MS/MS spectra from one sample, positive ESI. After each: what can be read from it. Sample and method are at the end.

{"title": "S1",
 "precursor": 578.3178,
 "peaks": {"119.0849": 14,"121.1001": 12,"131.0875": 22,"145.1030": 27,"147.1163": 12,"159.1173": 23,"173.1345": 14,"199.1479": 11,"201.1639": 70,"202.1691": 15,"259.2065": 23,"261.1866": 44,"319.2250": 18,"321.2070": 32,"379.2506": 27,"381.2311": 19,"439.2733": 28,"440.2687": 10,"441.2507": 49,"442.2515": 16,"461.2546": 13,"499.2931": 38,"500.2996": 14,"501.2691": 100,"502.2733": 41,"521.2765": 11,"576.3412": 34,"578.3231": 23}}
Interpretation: Tentative composition C27H48NO12+. A better scan would help confirm this. Elutes at 328 s.
Fragment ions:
- 119.0849 C9H11+
- 121.1001 C9H13+
- 147.1163 C11H15+
- 159.1173 C12H15+
- 199.1479 C15H19+
- 201.1639 C15H21+
- 259.2065 C18H27O+
- 319.2250 C20H31O3+
- 321.2070 C19H29O4+
- 379.2506 C25H33NO2+•
- 381.2311 C24H31NO3+•
- 441.2507 C26H35NO5+•
- 461.2546 C26H37O7+
- 500.2996 C26H44O9+•
- 501.2691 C25H41O10+ (C2H7NO2 lost)

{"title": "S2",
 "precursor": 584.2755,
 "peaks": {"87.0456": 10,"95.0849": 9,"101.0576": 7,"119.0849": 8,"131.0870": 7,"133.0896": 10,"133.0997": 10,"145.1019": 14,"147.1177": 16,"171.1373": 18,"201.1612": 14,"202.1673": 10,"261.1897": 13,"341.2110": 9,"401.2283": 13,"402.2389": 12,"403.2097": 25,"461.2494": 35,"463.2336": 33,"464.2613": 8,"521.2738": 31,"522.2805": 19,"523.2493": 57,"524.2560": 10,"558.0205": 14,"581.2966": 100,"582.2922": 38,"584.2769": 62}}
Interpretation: Tentative composition C27H44NaO12+. What was isolated is the M+1 isotope of that ion. Elutes at 329 s.

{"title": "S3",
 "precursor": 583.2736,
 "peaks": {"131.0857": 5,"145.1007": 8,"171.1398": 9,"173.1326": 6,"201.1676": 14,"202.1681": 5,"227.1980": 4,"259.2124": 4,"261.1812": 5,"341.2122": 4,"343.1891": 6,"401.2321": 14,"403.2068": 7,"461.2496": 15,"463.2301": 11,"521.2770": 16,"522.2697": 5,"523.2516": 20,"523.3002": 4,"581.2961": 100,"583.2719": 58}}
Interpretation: Tentative composition C27H44NaO12+. A better scan would help confirm this. Elutes at 330 s.

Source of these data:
Source: Homo sapiens
MS platform: maXis
Study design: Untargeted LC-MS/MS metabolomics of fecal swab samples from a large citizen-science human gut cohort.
Material: feces
Extract: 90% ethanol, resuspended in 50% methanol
Study: AmericanGut3K dataset
